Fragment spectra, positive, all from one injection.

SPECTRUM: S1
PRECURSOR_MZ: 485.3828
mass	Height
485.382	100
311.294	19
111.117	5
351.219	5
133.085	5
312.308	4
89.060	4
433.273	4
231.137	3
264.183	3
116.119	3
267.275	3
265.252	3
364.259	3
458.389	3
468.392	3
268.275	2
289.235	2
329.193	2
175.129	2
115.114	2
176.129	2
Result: Tentative composition C28H53O6+. A better scan would help confirm this. Elutes at 474 s.

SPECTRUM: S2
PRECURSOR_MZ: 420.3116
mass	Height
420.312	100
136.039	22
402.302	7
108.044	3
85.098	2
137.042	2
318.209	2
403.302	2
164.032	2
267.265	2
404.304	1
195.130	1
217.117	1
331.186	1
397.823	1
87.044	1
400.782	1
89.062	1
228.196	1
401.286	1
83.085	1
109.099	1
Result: C25H42NO4+; most likely C25H41NO4 as [M+H]+. No structure assigned. Likely class: Benzene and substituted derivatives. (p = 0.85). Elutes at 475 s.
Annotated peaks: 83.085 = C6H11+ | 87.044 = C4H7O2+ | 108.044 = C6H6NO+ | 136.039 = C7H6NO2+ | 228.196 = C13H26NO2+ | 420.312 = precursor
Chance of each structure for C25H41NO4 [M+H]+: 0.09 2-hydroxy-5-(octadecanoylamino)benzoic acid, CCCCCCCCCCCCCCCCCC(=O)Nc1ccc(O)c(C(=O)O)c1 | 0.04 2-hydroxy-4-(octadecanoylamino)benzoic acid, CCCCCCCCCCCCCCCCCC(=O)Nc1ccc(C(=O)O)c(O)c1 | 0.87 not listed

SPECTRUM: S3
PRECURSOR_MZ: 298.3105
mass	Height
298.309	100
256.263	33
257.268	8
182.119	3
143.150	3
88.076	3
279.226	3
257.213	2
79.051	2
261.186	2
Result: C19H40NO+; most likely C19H39NO as [M+H]+. No structure assigned. A better scan would help confirm this. (p = 0.87). Elutes at 475 s.
Annotated peaks: 88.076 = C4H10NO+ | 256.263 = C16H34NO+ (C3H6 lost) | 298.309 = precursor
Chance of each structure for C19H39NO [M+H]+: 0.42 Hexadecanoic acid propylamide, CCCCCCCCCCCCCCCC(=O)NCCC | 0.03 Palmitoylisopropylamide, CCCCCCCCCCCCCCCC(=O)NC(C)C | 0.55 not listed

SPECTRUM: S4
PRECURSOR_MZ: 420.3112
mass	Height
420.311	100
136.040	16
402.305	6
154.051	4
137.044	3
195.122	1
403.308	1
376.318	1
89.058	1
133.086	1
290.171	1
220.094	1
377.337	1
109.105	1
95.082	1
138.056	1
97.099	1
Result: C25H42NO4+; most likely C25H41NO4 as [M+H]+. No structure assigned. A better scan would help confirm this. (p = 0.77). Elutes at 476 s.
Annotated peaks: 136.040 = C7H6NO2+ | 376.318 = C24H42NO2+ (CO2 lost) | 420.311 = precursor

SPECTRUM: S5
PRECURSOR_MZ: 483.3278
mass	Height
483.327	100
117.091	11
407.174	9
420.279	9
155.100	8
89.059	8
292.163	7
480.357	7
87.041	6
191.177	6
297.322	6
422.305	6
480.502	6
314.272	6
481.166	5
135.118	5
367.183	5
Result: Tentative composition C25H48NaO7+. Another ion of the same compound would help confirm this. Elutes at 477 s.

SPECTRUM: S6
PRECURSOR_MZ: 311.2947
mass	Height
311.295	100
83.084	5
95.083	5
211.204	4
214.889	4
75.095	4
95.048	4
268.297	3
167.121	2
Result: C20H39O2+; most likely C20H38O2 as [M+H]+. No structure assigned. Elutes at 480 s.

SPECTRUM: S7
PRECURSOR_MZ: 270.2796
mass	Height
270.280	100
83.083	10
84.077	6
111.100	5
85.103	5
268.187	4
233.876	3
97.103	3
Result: Tentative composition C17H36NO+. Elutes at 482 s.

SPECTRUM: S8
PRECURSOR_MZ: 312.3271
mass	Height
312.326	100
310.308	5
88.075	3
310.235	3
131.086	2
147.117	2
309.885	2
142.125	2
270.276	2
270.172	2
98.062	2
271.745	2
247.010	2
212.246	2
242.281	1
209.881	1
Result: Ion formula C20H42NO+; adduct and structure open. A better scan would help confirm this. Elutes at 483 s.

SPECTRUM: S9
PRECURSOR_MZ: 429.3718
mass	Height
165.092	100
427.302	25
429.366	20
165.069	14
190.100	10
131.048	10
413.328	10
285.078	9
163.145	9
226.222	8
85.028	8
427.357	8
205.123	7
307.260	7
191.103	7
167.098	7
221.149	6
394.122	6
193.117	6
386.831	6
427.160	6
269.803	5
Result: Ion formula C29H49O2+; adduct and structure open. Elutes at 484 s.

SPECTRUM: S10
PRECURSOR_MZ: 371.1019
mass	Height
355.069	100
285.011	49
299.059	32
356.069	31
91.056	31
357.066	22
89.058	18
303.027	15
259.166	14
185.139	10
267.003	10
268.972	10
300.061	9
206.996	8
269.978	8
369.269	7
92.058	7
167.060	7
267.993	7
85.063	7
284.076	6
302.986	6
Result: Reads as siloxane background ion. (p = 0.95). Elutes at 486 s.

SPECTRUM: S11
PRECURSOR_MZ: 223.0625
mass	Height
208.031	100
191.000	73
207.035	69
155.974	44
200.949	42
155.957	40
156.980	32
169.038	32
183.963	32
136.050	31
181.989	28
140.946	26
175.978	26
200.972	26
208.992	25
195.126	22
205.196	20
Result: Reads as siloxane background ion. A better scan would help confirm this. (p = 0.93). Elutes at 486 s.

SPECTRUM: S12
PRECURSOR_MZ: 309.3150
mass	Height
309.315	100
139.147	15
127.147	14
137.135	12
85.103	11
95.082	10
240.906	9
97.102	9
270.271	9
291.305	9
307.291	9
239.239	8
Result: Tentative composition C21H41O+. Elutes at 486 s.

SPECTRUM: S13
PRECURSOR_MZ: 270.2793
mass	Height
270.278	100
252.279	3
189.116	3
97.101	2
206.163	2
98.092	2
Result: Tentative composition C17H36NO+. Elutes at 486 s.

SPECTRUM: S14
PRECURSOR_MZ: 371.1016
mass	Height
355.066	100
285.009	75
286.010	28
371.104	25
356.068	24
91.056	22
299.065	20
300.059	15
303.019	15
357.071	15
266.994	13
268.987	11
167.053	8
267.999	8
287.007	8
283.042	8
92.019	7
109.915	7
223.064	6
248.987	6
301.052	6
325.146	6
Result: Reads as siloxane background ion. (p = 0.95). Elutes at 488 s.

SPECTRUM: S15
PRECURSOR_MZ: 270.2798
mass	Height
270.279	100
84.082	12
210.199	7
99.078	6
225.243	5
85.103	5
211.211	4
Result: Ion formula C17H36NO+; adduct and structure open. A better scan would help confirm this. Elutes at 488 s.

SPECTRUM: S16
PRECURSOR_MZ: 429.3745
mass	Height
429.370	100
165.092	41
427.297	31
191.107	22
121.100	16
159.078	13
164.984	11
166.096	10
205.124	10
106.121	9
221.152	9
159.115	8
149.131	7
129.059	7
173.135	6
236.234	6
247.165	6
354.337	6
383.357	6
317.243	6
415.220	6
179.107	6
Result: Ion formula C29H49O2+; adduct and structure open. A better scan would help confirm this. Elutes at 494 s.

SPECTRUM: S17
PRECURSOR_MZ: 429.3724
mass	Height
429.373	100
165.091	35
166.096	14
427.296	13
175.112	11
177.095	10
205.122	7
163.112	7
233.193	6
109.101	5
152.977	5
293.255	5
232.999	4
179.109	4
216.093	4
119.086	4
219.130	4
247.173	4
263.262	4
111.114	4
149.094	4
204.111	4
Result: Ion formula C29H49O2+; adduct and structure open. Elutes at 497 s.

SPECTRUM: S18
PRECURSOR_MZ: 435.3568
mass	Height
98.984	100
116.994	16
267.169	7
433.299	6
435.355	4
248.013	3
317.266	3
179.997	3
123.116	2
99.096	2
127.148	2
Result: Tentatively Tris(2-ethylhexyl)phosphate, CCCCC(CC)COP(=O)(OCC(CC)CCCC)OCC(CC)CCCC or a related isomer (C24H51O4P, [M+H]+). A better scan would help confirm this. (p = 0.61). Elutes at 498 s.
Annotated peaks: 98.984 = H4O4P+ | 435.355 = precursor
Chance of each structure for C24H51O4P [M+H]+: 0.46 Tris(2-ethylhexyl)phosphate, CCCCC(CC)COP(=O)(OCC(CC)CCCC)OCC(CC)CCCC | 0.04 didodecyl hydrogen phosphate, CCCCCCCCCCCCOP(=O)(O)OCCCCCCCCCCCC | 0.50 not listed

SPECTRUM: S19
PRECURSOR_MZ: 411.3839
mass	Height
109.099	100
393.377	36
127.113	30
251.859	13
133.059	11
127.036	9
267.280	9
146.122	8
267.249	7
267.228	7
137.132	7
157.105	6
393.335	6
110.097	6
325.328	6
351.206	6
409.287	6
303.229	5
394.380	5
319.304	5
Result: C26H51O3+; most likely C26H50O3 as [M+H]+. No structure assigned. Much of the strong signal is not assigned to this ion. Elutes at 500 s.

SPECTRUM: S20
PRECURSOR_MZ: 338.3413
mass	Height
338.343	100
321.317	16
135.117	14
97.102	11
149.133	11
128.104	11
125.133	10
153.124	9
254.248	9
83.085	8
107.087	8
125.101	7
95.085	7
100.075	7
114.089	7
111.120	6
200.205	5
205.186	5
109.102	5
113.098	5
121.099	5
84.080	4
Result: Ion formula C22H44NO+; adduct and structure open. Elutes at 500 s.

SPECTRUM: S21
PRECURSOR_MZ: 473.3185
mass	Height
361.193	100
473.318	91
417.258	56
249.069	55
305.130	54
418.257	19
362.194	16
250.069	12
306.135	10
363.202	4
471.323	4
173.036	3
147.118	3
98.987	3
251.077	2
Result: C29H46O3P+; most likely C29H45O3P as [M+H]+. No structure assigned. Elutes at 501 s.

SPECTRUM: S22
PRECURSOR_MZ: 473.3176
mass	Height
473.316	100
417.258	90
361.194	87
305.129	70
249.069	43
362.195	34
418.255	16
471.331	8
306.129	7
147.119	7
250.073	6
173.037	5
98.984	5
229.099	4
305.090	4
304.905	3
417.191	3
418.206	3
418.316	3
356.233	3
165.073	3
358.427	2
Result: C29H46O3P+; most likely C29H45O3P as [M+H]+. No structure assigned. Elutes at 502 s.

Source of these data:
Organism: Homo sapiens
Instrument: maXis
Study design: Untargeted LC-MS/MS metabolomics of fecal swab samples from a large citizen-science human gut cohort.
Clinical group: unhealthy (not otherwise specified)
Extract: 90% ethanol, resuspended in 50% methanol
Material: feces
Project: AmericanGut3K dataset
